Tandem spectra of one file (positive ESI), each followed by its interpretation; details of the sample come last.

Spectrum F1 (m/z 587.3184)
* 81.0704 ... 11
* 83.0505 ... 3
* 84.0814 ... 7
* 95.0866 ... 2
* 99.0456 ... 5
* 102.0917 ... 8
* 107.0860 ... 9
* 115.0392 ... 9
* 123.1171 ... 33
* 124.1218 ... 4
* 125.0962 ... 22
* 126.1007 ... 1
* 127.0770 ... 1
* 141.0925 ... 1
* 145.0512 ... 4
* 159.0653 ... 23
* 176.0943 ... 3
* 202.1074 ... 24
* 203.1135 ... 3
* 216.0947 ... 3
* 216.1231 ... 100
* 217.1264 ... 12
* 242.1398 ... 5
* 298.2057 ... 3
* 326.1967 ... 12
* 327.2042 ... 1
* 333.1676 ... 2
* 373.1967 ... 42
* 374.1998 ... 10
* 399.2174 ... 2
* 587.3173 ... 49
Fragments with one fitting formula: 125.0962 C8H13O+, 115.0392 C5H7O3+, 107.0860 C8H11+, 102.0917 C5H12NO+, 84.0814 C5H10N+, 81.0704 C6H9+. Formula: undetermined. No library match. tR 3.6 min.

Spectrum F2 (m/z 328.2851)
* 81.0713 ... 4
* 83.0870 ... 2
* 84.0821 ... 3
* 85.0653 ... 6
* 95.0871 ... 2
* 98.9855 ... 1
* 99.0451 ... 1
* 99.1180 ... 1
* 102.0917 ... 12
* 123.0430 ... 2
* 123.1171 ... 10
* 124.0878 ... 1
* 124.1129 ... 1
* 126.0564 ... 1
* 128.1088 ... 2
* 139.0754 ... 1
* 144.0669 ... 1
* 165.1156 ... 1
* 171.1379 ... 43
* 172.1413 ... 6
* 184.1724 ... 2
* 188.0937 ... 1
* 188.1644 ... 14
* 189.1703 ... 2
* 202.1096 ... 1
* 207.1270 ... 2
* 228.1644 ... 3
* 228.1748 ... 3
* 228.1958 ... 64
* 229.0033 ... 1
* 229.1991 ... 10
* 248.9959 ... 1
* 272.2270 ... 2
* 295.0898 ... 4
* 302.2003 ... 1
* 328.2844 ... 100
Likely formula C19H37NO3 ([M+H]+, ion C19H38NO3+). tR 3.6 min.
Fragment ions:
328.2844 C19H38NO3+ precursor
228.1958 C13H26NO2+
188.1644 C10H22NO2+
171.1379 C10H19O2+
102.0917 C5H12NO+
85.0653 C5H9O+

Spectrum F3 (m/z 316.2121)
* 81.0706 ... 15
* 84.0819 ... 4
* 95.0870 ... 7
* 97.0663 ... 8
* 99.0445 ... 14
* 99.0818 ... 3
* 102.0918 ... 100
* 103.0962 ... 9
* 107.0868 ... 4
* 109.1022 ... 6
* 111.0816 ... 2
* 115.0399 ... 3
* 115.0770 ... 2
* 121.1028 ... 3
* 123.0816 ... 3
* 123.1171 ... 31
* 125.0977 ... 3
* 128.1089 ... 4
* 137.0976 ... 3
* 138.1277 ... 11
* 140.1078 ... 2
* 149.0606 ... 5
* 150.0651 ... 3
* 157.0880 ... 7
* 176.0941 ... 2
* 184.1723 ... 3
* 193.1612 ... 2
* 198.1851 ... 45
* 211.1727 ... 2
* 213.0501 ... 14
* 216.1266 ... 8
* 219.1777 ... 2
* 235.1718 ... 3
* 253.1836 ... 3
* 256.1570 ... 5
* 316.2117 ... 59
Likely formula C16H29NO5 ([M+H]+, ion C16H30NO5+). tR 3.6 min.
Ranked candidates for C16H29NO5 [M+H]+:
COC(=O)CCC(=O)OCCN1C(C)(C)CC(O)CC1(C)C 0.20
other 0.80
Fragment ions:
316.2117 C16H30NO5+ precursor
198.1851 C12H24NO+
149.0606 C9H9O2+
138.1277 C9H16N+
109.1022 C8H13+
102.0918 C5H12NO+
99.0445 C5H7O2+
81.0706 C6H9+

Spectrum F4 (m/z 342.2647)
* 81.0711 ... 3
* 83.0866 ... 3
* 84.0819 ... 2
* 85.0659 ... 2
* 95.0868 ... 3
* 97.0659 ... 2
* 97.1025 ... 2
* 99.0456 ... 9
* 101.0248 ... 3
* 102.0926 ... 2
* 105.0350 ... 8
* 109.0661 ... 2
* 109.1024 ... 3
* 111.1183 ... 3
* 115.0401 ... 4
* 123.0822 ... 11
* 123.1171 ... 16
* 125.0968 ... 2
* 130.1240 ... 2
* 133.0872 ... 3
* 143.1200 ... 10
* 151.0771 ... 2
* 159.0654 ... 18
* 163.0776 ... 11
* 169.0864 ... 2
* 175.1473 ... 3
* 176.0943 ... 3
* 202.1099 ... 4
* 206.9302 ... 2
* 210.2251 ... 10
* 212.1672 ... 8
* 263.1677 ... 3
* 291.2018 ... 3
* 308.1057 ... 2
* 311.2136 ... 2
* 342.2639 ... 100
Tentative composition C19H36NO4+. A better scan would help confirm this. tR 3.6 min.

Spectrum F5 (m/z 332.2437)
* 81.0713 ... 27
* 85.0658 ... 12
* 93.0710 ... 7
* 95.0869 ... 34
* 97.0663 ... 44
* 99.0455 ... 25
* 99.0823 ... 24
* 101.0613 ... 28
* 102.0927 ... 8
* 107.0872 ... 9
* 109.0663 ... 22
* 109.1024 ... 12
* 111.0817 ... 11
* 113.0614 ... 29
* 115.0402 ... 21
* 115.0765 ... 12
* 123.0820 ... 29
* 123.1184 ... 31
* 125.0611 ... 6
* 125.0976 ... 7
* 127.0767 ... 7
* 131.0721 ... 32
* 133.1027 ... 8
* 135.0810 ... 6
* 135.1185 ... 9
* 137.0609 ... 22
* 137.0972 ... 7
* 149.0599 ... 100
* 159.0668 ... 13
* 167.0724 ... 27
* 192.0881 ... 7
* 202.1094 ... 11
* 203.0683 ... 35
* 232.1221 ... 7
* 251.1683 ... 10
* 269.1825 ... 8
The ion is C17H34NO5+. A better scan would help confirm this. tR 3.6 min.

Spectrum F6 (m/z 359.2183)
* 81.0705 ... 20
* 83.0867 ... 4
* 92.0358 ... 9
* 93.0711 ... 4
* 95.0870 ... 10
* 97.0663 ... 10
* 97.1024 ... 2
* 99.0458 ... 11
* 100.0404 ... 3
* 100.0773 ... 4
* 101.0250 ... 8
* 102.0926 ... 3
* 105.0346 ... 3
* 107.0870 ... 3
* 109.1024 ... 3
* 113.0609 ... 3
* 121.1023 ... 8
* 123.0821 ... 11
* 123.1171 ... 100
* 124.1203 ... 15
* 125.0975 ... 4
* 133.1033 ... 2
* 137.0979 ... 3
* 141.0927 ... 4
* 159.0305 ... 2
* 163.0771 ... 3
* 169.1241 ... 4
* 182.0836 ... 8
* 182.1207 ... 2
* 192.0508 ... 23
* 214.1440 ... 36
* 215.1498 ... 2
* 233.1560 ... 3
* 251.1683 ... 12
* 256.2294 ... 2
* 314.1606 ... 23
Likely formula C17H27NO6 ([M+NH4]+, ion C17H31N2O6+). tR 3.6 min.
Fragment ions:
314.1606 C15H24NO6+ (loss of C2H7N)
214.1440 C11H20NO3+
192.0508 C6H10NO6+
121.1023 C9H13+
81.0705 C6H9+

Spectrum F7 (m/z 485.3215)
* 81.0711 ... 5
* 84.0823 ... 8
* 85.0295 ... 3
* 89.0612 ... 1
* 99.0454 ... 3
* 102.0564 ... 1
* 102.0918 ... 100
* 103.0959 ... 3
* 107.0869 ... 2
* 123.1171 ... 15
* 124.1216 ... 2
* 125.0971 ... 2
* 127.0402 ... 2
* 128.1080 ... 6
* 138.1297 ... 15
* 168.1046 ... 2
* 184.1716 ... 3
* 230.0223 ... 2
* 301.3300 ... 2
Fragments with one fitting formula: 102.0918 C5H12NO+. Formula: undetermined. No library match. tR 3.6 min.

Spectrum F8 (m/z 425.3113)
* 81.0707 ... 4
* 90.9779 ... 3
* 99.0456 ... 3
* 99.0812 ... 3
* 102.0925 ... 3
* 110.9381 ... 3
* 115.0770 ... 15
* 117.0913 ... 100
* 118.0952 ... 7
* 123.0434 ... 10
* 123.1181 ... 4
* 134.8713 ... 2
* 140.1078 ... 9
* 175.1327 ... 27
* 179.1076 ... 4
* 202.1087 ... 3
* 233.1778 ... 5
[M+H]+ of C21H44O8; probably PPG (7), CC(O)COC(C)COC(C)COC(C)COC(C)COC(C)COC(C)CO or a near isomer. Likely class: Organooxygen compounds. A better scan would help confirm this. tR 3.6 min.
Ranked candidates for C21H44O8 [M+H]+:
PPG (7), CC(O)COC(C)COC(C)COC(C)COC(C)COC(C)COC(C)CO 0.28
OCCCOCCCOCCCOCCCOCCCOCCCOCCCO 0.04
CC(O)COCC(C)OCC(C)OCC(C)OCC(C)OCC(C)OCC(C)O 0.03
other 0.65
Fragment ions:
175.1327 C9H19O3+
123.0434 C7H7O2+
117.0913 C6H13O2+

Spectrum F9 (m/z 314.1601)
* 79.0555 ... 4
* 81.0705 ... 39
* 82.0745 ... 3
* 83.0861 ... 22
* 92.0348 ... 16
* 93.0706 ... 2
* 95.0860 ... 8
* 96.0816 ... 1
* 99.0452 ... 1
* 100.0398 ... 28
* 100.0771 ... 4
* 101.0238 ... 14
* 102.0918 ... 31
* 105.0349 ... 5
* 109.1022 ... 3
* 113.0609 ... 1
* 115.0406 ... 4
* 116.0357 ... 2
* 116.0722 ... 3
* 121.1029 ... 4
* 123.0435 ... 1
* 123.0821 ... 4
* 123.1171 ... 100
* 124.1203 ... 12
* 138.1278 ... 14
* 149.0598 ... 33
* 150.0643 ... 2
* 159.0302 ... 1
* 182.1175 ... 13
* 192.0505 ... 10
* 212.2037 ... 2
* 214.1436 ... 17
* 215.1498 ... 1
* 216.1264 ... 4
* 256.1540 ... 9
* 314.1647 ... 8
Mass differences fit C5H8O4 to 182.1175, C6H8O6 to 138.1278. Candidate ion formulas, none certain: C15H24NO6+ (score 0.81, explains 83%). If C15H24NO6+: peaks explained: 256.1540 C13H22NO4+, 214.1436 C11H20NO3+, 192.0505 C6H10NO6+, 182.1175 C10H16NO2+, 149.0598 C9H9O2+, 138.1278 C9H16N+, 102.0918 C5H12NO+, 101.0238 C4H5O3+, 100.0398 C4H6NO2+, 95.0860 C7H11+, 92.0348 C2H6NO3+, 83.0861 C6H11+, 81.0705 C6H9+. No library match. tR 3.6 min.

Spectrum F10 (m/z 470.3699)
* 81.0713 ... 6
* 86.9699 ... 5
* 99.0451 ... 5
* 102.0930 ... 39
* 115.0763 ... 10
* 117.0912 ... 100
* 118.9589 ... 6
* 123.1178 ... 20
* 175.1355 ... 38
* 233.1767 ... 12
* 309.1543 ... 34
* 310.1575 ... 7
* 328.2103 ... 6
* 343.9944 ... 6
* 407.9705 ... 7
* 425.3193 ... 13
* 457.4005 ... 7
Tentative composition C23H52NO8+. A better scan would help confirm this. tR 3.6 min.
Fragment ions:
175.1355 C12H17N+•
117.0912 C6H13O2+
115.0763 C6H11O2+
99.0451 C5H7O2+

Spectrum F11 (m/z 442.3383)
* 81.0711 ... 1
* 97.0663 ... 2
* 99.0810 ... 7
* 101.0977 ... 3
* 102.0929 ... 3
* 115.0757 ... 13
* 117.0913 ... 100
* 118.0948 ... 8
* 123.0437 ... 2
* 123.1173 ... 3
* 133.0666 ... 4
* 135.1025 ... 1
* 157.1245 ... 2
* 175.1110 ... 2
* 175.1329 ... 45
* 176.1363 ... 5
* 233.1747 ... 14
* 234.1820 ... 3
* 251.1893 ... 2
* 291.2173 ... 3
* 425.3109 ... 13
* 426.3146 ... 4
Likely PPG (7), CC(O)COC(C)COC(C)COC(C)COC(C)COC(C)COC(C)CO (C21H44O8, [M+NH4]+). Likely class: Organooxygen compounds. tR 3.6 min.
Ranked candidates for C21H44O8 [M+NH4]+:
PPG (7), CC(O)COC(C)COC(C)COC(C)COC(C)COC(C)COC(C)CO 0.75
CC(O)COCC(C)OCC(C)OCC(C)OCC(C)OCC(C)OCC(C)O 0.04
other 0.21
Fragment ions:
425.3109 C21H45O8+ (loss of NH3)
233.1747 C12H25O4+
175.1329 C9H19O3+
117.0913 C6H13O2+
115.0757 C6H11O2+
99.0810 C6H11O+

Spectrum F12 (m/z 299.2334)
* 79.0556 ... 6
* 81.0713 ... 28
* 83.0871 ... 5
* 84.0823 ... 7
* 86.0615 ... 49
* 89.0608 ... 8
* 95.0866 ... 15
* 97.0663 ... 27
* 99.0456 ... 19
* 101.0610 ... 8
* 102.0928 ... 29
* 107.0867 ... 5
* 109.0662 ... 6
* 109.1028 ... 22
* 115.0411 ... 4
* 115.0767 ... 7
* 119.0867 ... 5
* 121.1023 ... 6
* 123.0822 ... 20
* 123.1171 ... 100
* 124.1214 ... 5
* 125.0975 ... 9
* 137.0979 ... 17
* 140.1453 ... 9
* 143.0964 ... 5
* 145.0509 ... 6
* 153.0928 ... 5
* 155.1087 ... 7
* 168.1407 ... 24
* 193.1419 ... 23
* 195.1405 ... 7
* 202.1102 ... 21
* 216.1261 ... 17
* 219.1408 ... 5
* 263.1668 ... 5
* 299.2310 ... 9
Tentative composition C16H31N2O3+. Another ion of the same compound would help confirm this. tR 3.6 min.

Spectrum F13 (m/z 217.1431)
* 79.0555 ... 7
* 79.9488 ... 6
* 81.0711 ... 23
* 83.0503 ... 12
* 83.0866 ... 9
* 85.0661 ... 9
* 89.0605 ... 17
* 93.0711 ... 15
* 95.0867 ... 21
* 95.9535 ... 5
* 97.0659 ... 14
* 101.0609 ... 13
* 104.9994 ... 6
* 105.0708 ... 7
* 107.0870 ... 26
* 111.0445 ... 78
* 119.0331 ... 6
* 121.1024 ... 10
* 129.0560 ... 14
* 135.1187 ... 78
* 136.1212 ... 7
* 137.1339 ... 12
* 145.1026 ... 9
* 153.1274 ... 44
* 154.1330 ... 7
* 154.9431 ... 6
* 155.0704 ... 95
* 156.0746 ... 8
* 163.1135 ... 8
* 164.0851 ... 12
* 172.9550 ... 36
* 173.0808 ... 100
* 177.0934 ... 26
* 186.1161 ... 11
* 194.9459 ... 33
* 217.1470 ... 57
Likely formula C11H20O4 ([M+H]+, ion C11H21O4+). A better scan would help confirm this. tR 3.6 min.
Ranked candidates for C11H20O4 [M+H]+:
Undecanedioic acid, O=C(O)CCCCCCCCCC(=O)O 0.25
other 0.75
Fragment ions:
173.0808 C8H13O4+ (loss of C3H8)
155.0704 C8H11O3+ (loss of C3H10O)
153.1274 C10H17O+ (loss of CH2O2 + H2O)
121.1024 C9H13+ (loss of C2H8O4)
111.0445 C6H7O2+
105.0708 C8H9+
101.0609 C5H9O2+
97.0659 C6H9O+
95.0867 C7H11+
93.0711 C7H9+
89.0605 C4H9O2+
83.0866 C6H11+
83.0503 C5H7O+

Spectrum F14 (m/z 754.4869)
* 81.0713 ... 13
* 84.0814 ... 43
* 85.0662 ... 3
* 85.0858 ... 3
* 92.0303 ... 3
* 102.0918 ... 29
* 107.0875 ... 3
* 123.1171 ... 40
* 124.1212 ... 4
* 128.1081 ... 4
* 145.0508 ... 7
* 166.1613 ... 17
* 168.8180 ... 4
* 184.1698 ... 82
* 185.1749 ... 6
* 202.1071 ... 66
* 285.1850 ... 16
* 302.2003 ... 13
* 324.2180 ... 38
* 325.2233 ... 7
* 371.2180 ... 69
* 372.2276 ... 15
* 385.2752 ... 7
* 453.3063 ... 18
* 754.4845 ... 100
Fragments with one fitting formula: 102.0918 C5H12NO+, 84.0814 C5H10N+. Possible markers: 84.0814 (lysine or pipecolate immonium). Formula: undetermined. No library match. tR 3.6 min.

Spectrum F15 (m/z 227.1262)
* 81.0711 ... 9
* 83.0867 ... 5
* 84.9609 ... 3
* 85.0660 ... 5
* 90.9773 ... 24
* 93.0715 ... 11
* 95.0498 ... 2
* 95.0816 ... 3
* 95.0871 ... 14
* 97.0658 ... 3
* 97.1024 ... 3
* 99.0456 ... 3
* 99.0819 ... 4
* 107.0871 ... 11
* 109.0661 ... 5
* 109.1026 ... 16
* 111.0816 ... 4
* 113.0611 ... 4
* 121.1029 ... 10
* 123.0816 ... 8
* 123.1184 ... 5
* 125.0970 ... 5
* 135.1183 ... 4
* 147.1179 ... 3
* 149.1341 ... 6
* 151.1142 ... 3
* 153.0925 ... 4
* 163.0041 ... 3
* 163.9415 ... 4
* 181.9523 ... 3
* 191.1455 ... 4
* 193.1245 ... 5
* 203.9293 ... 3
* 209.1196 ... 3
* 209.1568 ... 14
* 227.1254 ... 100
Tentative composition C10H20NaO4+. The call may need more than this one scan. tR 3.6 min.

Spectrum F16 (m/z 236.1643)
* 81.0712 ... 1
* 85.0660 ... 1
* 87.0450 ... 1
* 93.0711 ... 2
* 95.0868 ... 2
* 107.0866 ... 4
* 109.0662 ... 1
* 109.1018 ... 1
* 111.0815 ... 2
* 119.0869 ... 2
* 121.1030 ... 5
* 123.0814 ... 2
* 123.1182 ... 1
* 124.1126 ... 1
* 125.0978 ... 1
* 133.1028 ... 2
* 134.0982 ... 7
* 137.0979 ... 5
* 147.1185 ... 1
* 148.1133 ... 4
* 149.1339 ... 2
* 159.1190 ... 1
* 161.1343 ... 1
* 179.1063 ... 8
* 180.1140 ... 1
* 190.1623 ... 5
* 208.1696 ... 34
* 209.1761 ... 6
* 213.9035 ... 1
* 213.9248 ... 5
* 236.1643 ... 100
Tentative composition C14H22NO2+. tR 3.7 min.
Fragment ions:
236.1643 C14H22NO2+ precursor
208.1696 C13H22NO+ (loss of CO)
179.1063 C11H15O2+ (loss of C3H7N)
148.1133 C10H14N+ (loss of C4H8O2)
123.0814 C8H11O+
111.0815 C7H11O+
109.1018 C8H13+
107.0866 C8H11+
87.0450 C4H7O2+

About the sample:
Listed for the study as a whole: Homo sapiens, environmental samples
Acquired on: Orbitrap (Q-Exactive)
Preparation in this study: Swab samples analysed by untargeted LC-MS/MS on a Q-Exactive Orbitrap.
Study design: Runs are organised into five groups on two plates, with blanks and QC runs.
Run details: material: swab
